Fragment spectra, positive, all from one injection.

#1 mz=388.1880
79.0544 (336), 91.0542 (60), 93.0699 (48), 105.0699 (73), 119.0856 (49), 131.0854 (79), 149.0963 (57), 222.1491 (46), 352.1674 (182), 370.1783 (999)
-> Losses from the precursor: H2O to 370.1783, 2 H2O to 352.1674. Ranked ion formulas (unconfirmed): C18H31NO6P+ (97% of fragment height); C23H27NNaO3+ (94% of fragment height). The first would be C18H30NO6P as [M+H]+. If C18H31NO6P+: fragments: 370.1783 C18H29NO5P+, 352.1674 C18H27NO4P+, 222.1491 C13H20NO2+, 149.0963 C10H13O+, 131.0854 C10H11+, 119.0856 C9H11+, 105.0699 C8H9+, 93.0699 C7H9+, 91.0542 C7H7+, 79.0544 C6H7+. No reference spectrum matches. RT 3.3 min.

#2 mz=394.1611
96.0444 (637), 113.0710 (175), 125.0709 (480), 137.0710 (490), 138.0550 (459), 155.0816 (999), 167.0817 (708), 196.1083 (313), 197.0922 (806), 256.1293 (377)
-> Tentative composition C18H24N3O7+. RT 3.4 min.
Peak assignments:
- 96.0444 C5H6NO+
- 113.0710 C5H9N2O+
- 125.0709 C6H9N2O+
- 137.0710 C7H9N2O+
- 138.0550 C7H8NO2+
- 155.0816 C7H11N2O2+
- 167.0817 C8H11N2O2+
- 196.1083 C9H14N3O2+
- 197.0922 C9H13N2O3+
- 256.1293 C11H18N3O4+

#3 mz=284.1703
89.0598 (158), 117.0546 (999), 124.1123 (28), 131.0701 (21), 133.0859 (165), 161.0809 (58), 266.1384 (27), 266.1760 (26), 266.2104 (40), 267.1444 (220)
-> Tentatively COC(=O)COCCOCCOCCOCCO (C11H22O7, [M+NH4]+). Class: Carboxylic acids and derivatives. RT 3.4 min.
Ranked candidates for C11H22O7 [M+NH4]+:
- COC(=O)COCCOCCOCCOCCO: 69%
- something else: 31%
Peak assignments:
- 89.0598 C4H9O2+
- 117.0546 C5H9O3+
- 267.1444 C11H23O7+ (NH3 lost)

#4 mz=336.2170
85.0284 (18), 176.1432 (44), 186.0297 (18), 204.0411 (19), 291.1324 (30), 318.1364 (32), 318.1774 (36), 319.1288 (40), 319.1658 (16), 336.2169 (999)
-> Tentative composition C19H30NO4+. RT 3.4 min.

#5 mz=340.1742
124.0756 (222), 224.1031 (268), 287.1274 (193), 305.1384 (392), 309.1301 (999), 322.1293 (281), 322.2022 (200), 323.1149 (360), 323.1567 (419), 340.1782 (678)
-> By mass alone: 124.0756 C7H10NO+. No formula scored well. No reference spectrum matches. RT 3.4 min.

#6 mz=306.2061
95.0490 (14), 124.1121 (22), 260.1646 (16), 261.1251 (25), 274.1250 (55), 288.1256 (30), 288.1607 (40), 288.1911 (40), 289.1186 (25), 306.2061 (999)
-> Tentative composition C18H28NO3+. RT 3.5 min.

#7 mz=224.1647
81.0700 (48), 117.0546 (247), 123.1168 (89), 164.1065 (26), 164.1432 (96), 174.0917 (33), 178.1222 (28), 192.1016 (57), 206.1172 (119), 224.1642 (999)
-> Tentative composition C13H22NO2+. RT 3.5 min.

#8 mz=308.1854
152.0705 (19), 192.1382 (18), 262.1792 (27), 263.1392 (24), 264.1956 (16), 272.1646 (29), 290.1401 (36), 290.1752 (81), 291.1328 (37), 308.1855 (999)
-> Tentative composition C17H26NO4+. RT 3.5 min.
Ranked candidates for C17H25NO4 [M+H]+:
- CCC1C2OC(=O)C(C)C2C23CCN4CCCCC1(O2)C43O: 32%
- CCC1C2C(CCCN3C(=O)CCC23)OC12CC(C)C(=O)O2: 6%
- CC1CC(C2CCC3C4C(CCCN23)OC(=O)C4C)OC1=O: 3%
- something else: 59%
Peak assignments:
- 152.0705 C8H10NO2+
- 192.1382 C12H18NO+
- 262.1792 C16H24NO2+ (CH2O2 lost)
- 264.1956 C16H26NO2+ (CO2 lost)
- 272.1646 C17H22NO2+ (2 H2O lost)
- 290.1752 C17H24NO3+ (H2O lost)
- 308.1855 C17H26NO4+ precursor

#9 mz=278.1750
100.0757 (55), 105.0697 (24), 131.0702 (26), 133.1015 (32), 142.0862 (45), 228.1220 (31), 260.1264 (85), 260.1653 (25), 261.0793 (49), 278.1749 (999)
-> The ion is C16H24NO3+. RT 3.5 min.
Peak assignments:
- 100.0757 C5H10NO+
- 105.0697 C8H9+
- 131.0702 C6H11O3+
- 142.0862 C7H12NO2+
- 260.1653 C16H22NO2+ (H2O lost)
- 278.1749 C16H24NO3+ precursor

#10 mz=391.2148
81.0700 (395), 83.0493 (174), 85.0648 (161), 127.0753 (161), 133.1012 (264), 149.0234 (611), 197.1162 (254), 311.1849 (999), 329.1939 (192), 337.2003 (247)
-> By mass alone: 127.0753 C7H11O2+, 85.0648 C5H9O+, 83.0493 C5H7O+, 81.0700 C6H9+. No formula scored well. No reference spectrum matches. RT 3.6 min.

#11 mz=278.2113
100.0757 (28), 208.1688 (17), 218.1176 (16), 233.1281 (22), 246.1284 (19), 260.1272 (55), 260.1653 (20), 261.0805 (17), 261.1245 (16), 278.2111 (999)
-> Tentative composition C17H28NO2+. This ion alone may not settle the call. RT 3.6 min.

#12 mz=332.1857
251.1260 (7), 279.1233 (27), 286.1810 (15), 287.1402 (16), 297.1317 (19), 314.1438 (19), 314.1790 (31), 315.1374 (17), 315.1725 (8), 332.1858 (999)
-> Tentative composition C19H26NO4+. A better scan would help confirm this. RT 3.6 min.

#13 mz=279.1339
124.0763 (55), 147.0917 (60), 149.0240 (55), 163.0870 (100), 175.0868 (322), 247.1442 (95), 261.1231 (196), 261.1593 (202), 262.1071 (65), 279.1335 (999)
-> Ion C14H19N2O4+, likely [M+H]+ of C14H18N2O4; structure open. RT 3.6 min.
Peak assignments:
- 124.0763 C7H10NO+
- 147.0917 C9H11N2+
- 149.0240 C8H5O3+
- 163.0870 C9H11N2O+
- 175.0868 C10H11N2O+
- 261.1231 C14H17N2O3+ (H2O lost)
- 262.1071 C14H16NO4+ (NH3 lost)
- 279.1335 C14H19N2O4+ precursor

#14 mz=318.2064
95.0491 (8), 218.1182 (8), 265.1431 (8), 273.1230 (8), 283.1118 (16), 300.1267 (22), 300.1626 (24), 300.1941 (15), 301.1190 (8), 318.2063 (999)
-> Tentative composition C19H28NO3+. RT 3.7 min.

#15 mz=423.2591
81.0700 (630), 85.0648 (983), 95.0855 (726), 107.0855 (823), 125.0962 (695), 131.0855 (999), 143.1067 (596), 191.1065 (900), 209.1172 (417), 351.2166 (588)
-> Tentative composition C20H39O9+. RT 3.7 min.
Peak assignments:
- 81.0700 C6H9+
- 85.0648 C5H9O+
- 95.0855 C7H11+
- 107.0855 C8H11+
- 125.0962 C8H13O+
- 131.0855 C10H11+
- 143.1067 C8H15O2+
- 191.1065 C12H15O2+
- 209.1172 C12H17O3+
- 351.2166 C20H31O5+ (H8O4 lost)

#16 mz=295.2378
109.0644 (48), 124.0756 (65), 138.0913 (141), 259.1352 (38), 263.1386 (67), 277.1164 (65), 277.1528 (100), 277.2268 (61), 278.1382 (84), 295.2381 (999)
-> Tentative composition C17H31N2O2+. A better scan would help confirm this. RT 3.7 min.

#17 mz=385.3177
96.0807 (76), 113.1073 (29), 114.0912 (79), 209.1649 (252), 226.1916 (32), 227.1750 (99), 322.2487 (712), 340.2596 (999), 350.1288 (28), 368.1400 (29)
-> Losses from the precursor: C2H7N to 340.2596. Ranked ion formulas (unconfirmed): C20H41N4O3+ (88% of fragment height). The first would be C20H40N4O3 as [M+H]+. If C20H41N4O3+: assigned ions: 340.2596 C18H34N3O3+, 322.2487 C18H32N3O2+, 227.1750 C12H23N2O2+, 209.1649 C12H21N2O+, 114.0912 C6H12NO+, 96.0807 C6H10N+. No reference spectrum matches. RT 3.8 min.

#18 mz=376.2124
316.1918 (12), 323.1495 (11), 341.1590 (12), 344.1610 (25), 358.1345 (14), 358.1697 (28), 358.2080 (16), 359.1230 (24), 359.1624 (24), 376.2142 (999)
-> Losses from the precursor: C2H4O2 to 316.1918. No formula scored well. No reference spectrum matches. RT 3.8 min.

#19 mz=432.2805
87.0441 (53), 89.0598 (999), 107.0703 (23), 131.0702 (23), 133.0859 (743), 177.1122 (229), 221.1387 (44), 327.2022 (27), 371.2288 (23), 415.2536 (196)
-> Likely Nonaethylene glycol, OCCOCCOCCOCCOCCOCCOCCOCCOCCO (C18H38O10, [M+NH4]+). Class: Organooxygen compounds. RT 3.9 min.
Ranked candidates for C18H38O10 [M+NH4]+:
- Nonaethylene glycol, OCCOCCOCCOCCOCCOCCOCCOCCOCCO: 88%
- something else: 12%
Peak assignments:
- 87.0441 C4H7O2+
- 89.0598 C4H9O2+
- 177.1122 C8H17O4+
- 221.1387 C10H21O5+
- 415.2536 C18H39O10+ (NH3 lost)

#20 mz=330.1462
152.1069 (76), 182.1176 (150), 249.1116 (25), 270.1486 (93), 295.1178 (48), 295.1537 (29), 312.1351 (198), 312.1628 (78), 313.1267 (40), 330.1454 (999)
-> Losses from the precursor: H2O to 312.1351. By mass alone: 152.1069 C9H14NO+. Ranked ion formulas (unconfirmed): C17H20N3O4+ (67% of fragment height). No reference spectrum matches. RT 3.9 min.

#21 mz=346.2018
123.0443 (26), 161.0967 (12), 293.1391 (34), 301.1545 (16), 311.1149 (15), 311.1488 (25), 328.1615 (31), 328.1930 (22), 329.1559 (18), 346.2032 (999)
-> By mass alone: 123.0443 C7H7O2+. No formula scored well. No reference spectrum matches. RT 3.9 min.

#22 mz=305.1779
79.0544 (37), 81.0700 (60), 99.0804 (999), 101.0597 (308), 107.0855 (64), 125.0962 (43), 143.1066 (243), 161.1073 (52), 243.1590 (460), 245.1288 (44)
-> Ranked ion formulas (unconfirmed): C15H29O4S+ (86% of fragment height). The first would be C15H28O4S as [M+H]+. If C15H29O4S+: fragments: 243.1590 C13H23O4+, 143.1066 C8H15O2+, 125.0962 C8H13O+, 107.0855 C8H11+, 101.0597 C5H9O2+, 99.0804 C6H11O+, 81.0700 C6H9+. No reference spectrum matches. RT 3.9 min.

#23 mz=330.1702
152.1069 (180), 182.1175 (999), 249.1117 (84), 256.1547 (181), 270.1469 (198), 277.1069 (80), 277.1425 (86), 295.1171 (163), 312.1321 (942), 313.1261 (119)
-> Tentative composition C19H24NO4+. RT 3.9 min.

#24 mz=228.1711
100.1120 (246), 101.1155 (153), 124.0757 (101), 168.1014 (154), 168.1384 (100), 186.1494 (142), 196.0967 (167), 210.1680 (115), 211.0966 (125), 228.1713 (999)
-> Ion C11H22N3O2+, likely [M+H]+ of C11H21N3O2; structure open. A better scan would help confirm this. RT 4.0 min.
Peak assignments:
- 100.1120 C6H14N+
- 124.0757 C7H10NO+
- 168.1014 C9H14NO2+ (C2H8N2 lost)
- 168.1384 C10H18NO+ (CH4N2O lost)
- 186.1494 C10H20NO2+ (CH2N2 lost)
- 228.1713 C11H22N3O2+ precursor

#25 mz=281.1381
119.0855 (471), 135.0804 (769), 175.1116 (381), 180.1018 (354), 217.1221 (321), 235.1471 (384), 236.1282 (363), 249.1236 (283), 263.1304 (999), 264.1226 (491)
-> Losses from the precursor: CH2O2 + H2O to 217.1221, C6H10O5 to 119.0855. By mass alone: 119.0855 C9H11+. No formula scored well. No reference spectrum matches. RT 4.0 min.

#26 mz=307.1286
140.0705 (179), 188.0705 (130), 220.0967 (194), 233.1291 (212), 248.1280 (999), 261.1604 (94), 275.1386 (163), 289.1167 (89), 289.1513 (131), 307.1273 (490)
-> Tentative composition C15H19N2O5+. RT 4.0 min.
Peak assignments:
- 140.0705 C7H10NO2+
- 188.0705 C11H10NO2+
- 220.0967 C12H14NO3+ (C3H5NO2 lost)
- 233.1291 C13H17N2O2+ (C2H2O3 lost)
- 248.1280 C14H18NO3+ (CHNO2 lost)
- 307.1273 C15H19N2O5+ precursor

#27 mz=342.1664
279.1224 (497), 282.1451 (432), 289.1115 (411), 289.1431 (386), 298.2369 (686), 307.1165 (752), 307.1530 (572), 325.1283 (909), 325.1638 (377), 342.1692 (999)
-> Losses from the precursor: C2H4O2 to 282.1451. No formula scored well. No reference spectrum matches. RT 4.1 min.

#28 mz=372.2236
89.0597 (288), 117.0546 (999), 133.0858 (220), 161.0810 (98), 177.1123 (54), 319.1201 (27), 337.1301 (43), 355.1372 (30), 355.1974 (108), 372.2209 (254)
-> Likely COC(=O)COCCOCCOCCOCCOCCOCCO (C15H30O9, [M+NH4]+). Class: Carboxylic acids and derivatives. RT 4.1 min.
Ranked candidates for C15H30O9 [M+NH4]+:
- COC(=O)COCCOCCOCCOCCOCCOCCO: 73%
- O=C(O)CCOCCOCCOCCOCCOCCOCCO: 5%
- something else: 22%
Peak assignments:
- 89.0597 C4H9O2+
- 117.0546 C5H9O3+
- 161.0810 C7H13O4+
- 177.1123 C8H17O4+
- 355.1974 C15H31O9+ (NH3 lost)
- 372.2209 C15H34NO9+ precursor

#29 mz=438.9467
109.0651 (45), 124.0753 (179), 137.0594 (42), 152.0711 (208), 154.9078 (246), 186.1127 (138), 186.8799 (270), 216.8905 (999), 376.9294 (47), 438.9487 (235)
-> Likely inorganic or metal-containing ion. RT 4.1 min.

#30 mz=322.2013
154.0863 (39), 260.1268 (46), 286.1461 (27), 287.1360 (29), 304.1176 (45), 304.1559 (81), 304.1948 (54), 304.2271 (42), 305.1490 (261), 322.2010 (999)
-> The ion is C18H28NO4+. A better scan would help confirm this. RT 4.1 min.

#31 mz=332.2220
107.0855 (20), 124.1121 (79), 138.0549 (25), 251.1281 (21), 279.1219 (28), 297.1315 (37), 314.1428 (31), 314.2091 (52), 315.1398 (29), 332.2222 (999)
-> Tentative composition C20H30NO3+. RT 4.1 min.

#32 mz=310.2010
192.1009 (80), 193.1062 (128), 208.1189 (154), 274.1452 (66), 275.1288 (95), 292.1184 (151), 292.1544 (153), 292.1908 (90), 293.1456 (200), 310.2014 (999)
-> Tentative composition C17H28NO4+. A better scan would help confirm this. RT 4.2 min.

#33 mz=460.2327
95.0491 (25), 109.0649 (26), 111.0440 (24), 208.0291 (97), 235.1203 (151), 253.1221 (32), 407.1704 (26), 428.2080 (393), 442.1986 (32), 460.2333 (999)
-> Losses from the precursor: CH4O to 428.2080. By mass alone: 111.0440 C6H7O2+, 109.0649 C7H9O+, 95.0491 C6H7O+. No formula scored well. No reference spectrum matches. RT 4.2 min.

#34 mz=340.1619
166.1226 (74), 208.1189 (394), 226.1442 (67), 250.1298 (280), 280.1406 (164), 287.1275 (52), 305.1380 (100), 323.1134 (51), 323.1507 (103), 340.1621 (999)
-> Losses from the precursor: C2H4O2 to 280.1406, C5H8O4 to 208.1189. By mass alone: 166.1226 C10H16NO+. No formula scored well. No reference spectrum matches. RT 4.2 min.

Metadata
Source given for the study: environmental samples
Acquired on: Q Exactive
Preparation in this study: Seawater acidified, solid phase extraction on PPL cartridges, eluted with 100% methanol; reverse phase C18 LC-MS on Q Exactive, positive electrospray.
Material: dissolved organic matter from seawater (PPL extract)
Extract: solid phase extraction (PPL), methanol
Method: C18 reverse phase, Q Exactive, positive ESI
Title: Lab ETNP 2017 and 2018
